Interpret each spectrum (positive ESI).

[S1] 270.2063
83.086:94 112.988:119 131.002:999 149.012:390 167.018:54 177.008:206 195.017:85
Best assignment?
Tentative composition C15H28NO3+. Much of the strong signal is not assigned to this ion. It comes off at 1.1 min.

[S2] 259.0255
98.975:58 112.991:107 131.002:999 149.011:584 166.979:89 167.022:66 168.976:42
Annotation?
Reads as metal adduct ion. Confidence 0.82. It comes off at 1.3 min.

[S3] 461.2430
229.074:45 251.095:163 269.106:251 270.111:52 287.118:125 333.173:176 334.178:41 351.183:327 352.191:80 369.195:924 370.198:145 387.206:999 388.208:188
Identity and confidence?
Formula candidates: C20H37N4O6S+ 0.08. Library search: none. It comes off at 5.2 min.

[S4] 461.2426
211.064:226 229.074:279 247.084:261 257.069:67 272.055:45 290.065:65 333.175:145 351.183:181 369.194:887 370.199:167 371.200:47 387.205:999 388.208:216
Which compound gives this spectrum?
Formula candidates: C20H37N4O6S+ 0.11. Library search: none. It comes off at 5.6 min.

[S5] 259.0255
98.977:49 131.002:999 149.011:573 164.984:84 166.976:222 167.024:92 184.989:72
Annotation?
Reads as metal adduct ion. Confidence 0.82. It comes off at 13.6 min.

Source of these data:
Source given for the study: food metagenome
Mass spectrometer: maXis
Extract: ethanol
Material: food and beverage
Method: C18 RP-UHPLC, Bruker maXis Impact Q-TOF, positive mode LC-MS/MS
Dataset: Global Foodomics dataset 3500
